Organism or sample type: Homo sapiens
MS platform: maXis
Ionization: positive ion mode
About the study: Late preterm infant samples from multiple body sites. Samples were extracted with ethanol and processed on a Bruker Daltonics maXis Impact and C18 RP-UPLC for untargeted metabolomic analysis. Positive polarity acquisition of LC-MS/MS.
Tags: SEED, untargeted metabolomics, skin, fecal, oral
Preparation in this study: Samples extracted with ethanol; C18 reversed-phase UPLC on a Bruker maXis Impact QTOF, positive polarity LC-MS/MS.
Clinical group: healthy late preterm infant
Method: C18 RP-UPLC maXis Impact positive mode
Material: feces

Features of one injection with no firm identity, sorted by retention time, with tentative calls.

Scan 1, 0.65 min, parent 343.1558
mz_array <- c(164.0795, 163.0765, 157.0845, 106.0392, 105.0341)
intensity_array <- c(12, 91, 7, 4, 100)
annotation <- c(NA, "C10H11O2+", NA, NA, "C7H5O+")
Interpretation: [M+H]+ of C20H22O5; best candidate, uncertain: Di(propylene glycol) dibenzoate, CC(COCC(C)OC(=O)c1ccccc1)OC(=O)c1ccccc1. Class: Benzene and substituted derivatives. Estimated probability 0.61.
Chance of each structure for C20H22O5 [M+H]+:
Di(propylene glycol) dibenzoate, CC(COCC(C)OC(=O)c1ccccc1)OC(=O)c1ccccc1, p=0.61
2-(2-benzoyloxypropoxy)propyl benzoate, CC(COC(=O)c1ccccc1)OCC(C)OC(=O)c1ccccc1, p=0.11
3-(3-benzoyloxypropoxy)propyl benzoate, O=C(OCCCOCCCOC(=O)c1ccccc1)c1ccccc1, p=0.10
2-(1-benzoyloxypropan-2-yloxy)propyl benzoate, CC(COC(=O)c1ccccc1)OC(C)COC(=O)c1ccccc1, p=0.09
something else, p=0.09

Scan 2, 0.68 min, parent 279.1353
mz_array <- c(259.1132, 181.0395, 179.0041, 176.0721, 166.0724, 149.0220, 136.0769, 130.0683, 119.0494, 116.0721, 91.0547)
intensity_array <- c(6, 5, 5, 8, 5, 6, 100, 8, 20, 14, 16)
annotation <- c(NA, NA, NA, "C10H10NO2+", NA, NA, "C8H10NO+", NA, "C8H7O+", "C5H10NO2+", "C7H7+")
Interpretation: [M+H]+ of C14H18N2O4; probably tyrosyl-proline, NC(Cc1ccc(O)cc1)C(=O)N1CCCC1C(=O)O or a near isomer. Class: Carboxylic acids and derivatives. Estimated probability 0.89.
Chance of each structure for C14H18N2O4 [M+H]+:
tyrosyl-proline, NC(Cc1ccc(O)cc1)C(=O)N1CCCC1C(=O)O, p=0.89
something else, p=0.11

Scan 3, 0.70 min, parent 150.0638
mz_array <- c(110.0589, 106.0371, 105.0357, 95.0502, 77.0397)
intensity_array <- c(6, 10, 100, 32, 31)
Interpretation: Unassigned.

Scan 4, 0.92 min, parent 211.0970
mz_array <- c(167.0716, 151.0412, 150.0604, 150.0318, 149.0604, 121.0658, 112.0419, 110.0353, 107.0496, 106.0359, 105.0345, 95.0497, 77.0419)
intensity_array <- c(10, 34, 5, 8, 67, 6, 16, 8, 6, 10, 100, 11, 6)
annotation <- c("C9H11O3+ (C2H4O lost)", NA, NA, NA, "C9H9O2+ (C2H6O2 lost)", "C8H9O+ (C3H6O3 lost)", NA, NA, "C7H7O+", NA, "C7H5O+ benzoyl", "C6H7O+", NA)
Interpretation: [M+H]+ of C11H14O4, probably 2-(2-Hydroxyethoxy)ethyl benzoate, O=C(OCCOCCO)c1ccccc1. Class: Benzene and substituted derivatives. Estimated probability 0.72.
Chance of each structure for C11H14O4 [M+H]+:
2-(2-Hydroxyethoxy)ethyl benzoate, O=C(OCCOCCO)c1ccccc1, p=0.72
something else, p=0.28

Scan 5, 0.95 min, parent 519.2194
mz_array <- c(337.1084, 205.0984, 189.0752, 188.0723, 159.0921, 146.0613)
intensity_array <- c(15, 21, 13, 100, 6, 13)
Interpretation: Ranked ion formulas (unconfirmed): C22H35N2O12+ (96% of fragment height).

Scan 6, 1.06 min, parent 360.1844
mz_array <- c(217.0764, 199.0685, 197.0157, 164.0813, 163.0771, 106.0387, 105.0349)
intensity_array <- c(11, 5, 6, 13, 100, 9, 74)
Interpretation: Tentative composition C20H26NO5+. A better scan would help confirm this. Some main peaks are unassigned, so the spectrum may be mixed.

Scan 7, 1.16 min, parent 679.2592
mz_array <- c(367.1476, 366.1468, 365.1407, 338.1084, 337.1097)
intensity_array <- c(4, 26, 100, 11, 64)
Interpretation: Ranked ion formulas (unconfirmed): C33H43O15+ (96% of fragment height); C26H48O18P+ (100% of fragment height); C31H44NaO15+ (100% of fragment height).

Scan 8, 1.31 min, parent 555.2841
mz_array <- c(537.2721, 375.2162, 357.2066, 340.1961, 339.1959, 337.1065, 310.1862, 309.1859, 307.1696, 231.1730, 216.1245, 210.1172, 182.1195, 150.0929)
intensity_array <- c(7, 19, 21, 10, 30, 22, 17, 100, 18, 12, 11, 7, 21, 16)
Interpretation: Ranked ion formulas (unconfirmed): C32H40N2NaO5+ (94% of fragment height).

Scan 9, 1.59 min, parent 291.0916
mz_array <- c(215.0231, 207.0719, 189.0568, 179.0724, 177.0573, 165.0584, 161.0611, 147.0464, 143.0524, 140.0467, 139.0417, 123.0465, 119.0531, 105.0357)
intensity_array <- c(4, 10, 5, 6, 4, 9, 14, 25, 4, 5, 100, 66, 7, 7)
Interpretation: Ranked ion formulas (unconfirmed): C13H15N4O2S+ (90% of fragment height).

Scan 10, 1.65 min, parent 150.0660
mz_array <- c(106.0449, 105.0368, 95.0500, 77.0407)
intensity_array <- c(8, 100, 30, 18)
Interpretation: Ion C7H8N3O+, likely [M+H]+ of C7H7N3O; structure open. Some main peaks are unassigned, so the spectrum may be mixed.

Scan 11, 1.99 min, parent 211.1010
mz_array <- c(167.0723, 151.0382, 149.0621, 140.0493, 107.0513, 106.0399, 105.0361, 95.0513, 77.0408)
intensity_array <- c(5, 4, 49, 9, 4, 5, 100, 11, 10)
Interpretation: Ranked ion formulas (unconfirmed): C8H19O4S+ (64% of fragment height).

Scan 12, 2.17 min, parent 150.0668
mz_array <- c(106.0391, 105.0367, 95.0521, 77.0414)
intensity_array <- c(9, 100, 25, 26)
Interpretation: Ion C7H8N3O+, likely [M+H]+ of C7H7N3O; structure open. Some main peaks are unassigned, so the spectrum may be mixed.

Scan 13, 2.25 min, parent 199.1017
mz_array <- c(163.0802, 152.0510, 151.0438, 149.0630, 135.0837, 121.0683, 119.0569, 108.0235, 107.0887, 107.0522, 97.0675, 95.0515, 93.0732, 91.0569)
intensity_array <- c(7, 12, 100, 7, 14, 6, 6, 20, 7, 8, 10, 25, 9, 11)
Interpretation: Likely calcium adduct ion: CaC9H19O2+. Estimated probability 0.57.

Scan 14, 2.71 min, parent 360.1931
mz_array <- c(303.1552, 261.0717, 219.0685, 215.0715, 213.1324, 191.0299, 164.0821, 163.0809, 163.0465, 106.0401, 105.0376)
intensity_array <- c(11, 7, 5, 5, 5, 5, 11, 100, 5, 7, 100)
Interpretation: The ion is C19H26N3O4+. A better scan would help confirm this. Some main peaks are unassigned, so the spectrum may be mixed.

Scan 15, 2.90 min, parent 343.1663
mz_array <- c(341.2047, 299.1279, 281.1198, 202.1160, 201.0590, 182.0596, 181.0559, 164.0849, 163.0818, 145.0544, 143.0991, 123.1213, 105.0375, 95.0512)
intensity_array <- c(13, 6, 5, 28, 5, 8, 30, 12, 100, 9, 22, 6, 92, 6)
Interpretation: Tentative composition C19H23N2O4+. A better scan would help confirm this. Some main peaks are unassigned, so the spectrum may be mixed.

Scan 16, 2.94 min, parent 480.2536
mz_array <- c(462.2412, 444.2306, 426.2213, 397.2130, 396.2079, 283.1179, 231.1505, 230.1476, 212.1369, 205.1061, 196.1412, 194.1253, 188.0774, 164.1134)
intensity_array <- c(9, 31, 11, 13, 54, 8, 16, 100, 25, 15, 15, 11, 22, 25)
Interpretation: Neutral losses: 2 H2O to 444.2306, 3 H2O to 426.2213.

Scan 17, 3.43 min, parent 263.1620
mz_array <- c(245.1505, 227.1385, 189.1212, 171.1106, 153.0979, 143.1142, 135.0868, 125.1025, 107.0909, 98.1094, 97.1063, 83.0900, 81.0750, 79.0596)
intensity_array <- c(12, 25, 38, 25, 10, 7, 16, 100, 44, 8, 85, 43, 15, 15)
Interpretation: Tentative composition C14H24NaO3+. This spectrum alone may not be enough to confirm it. Some main peaks are unassigned, so the spectrum may be mixed.

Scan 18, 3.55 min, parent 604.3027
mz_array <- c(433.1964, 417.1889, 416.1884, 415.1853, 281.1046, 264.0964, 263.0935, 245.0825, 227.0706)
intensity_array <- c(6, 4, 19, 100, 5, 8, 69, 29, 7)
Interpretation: Tentative composition C26H46N5O9S+. This ion alone may not settle the call. Estimated probability 0.53.

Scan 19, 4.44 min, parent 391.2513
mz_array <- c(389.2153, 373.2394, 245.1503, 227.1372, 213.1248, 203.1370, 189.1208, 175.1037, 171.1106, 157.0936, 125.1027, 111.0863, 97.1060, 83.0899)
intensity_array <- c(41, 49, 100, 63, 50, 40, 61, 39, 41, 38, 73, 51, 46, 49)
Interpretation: Neutral losses: H2O to 373.2394.

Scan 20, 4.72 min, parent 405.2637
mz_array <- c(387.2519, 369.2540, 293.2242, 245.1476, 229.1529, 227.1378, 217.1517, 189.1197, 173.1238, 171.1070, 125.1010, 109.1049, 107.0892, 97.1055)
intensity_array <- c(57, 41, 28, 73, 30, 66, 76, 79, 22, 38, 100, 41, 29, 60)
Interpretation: The ion is C24H37O5+. A better scan would help confirm this. Some main peaks are unassigned, so the spectrum may be mixed.

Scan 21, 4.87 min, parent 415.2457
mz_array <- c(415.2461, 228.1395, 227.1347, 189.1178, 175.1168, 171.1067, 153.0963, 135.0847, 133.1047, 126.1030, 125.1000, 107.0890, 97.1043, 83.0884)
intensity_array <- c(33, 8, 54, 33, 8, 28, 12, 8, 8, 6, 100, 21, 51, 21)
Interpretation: Tentative composition C23H36NaO5+. This ion alone may not settle the call. Some main peaks are unassigned, so the spectrum may be mixed.

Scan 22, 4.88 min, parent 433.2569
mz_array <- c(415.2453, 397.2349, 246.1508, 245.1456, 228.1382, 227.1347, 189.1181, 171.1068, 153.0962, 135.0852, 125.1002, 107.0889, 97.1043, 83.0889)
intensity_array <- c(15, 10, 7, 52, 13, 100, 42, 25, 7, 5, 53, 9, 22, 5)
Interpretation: Neutral losses: H2O to 415.2453, 2 H2O to 397.2349.

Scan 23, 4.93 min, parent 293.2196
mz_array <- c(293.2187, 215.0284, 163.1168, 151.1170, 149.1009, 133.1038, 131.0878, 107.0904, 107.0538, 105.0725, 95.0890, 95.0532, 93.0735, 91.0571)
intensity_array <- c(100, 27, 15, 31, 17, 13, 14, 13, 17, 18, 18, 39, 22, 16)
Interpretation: Unassigned.

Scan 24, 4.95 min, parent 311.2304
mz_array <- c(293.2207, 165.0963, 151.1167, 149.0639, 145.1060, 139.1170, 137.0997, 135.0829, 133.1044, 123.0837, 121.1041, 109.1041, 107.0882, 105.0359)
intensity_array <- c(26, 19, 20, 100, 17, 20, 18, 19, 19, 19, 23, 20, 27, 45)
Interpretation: Neutral losses: H2O to 293.2207.

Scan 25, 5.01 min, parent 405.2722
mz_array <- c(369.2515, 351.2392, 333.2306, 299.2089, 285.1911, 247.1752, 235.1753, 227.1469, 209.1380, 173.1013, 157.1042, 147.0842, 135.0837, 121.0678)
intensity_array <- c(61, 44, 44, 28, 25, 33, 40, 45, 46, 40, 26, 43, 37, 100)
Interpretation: Neutral losses: 2 H2O to 369.2515, 3 H2O to 351.2392.

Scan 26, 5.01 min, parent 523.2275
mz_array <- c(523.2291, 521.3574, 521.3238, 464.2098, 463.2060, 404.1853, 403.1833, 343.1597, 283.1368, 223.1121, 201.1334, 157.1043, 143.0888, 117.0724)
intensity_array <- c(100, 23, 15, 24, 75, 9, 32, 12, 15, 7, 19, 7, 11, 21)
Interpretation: Neutral losses: C2H4O2 to 463.2060.

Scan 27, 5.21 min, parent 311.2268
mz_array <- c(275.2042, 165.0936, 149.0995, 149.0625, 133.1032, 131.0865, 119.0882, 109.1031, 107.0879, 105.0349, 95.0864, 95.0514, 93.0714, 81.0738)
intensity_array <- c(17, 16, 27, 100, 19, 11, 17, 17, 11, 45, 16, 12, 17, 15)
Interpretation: Neutral losses: 2 H2O to 275.2042. Fragments with one fitting formula: 95.0864 C7H11+.

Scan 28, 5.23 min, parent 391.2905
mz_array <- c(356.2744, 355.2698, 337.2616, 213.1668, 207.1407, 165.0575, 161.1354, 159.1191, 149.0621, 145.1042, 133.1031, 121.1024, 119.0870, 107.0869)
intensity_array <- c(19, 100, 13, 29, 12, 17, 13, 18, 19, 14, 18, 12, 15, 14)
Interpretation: Neutral losses: 2 H2O to 355.2698. Fragments with one fitting formula: 121.1024 C9H13+, 119.0870 C9H11+, 107.0869 C8H11+.

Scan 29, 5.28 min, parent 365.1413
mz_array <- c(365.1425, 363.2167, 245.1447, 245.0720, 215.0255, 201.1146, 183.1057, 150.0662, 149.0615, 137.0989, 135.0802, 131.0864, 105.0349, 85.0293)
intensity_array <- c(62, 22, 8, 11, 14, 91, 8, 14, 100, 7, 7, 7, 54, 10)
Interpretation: Fragments with one fitting formula: 131.0864 C10H11+, 85.0293 C4H5O2+.
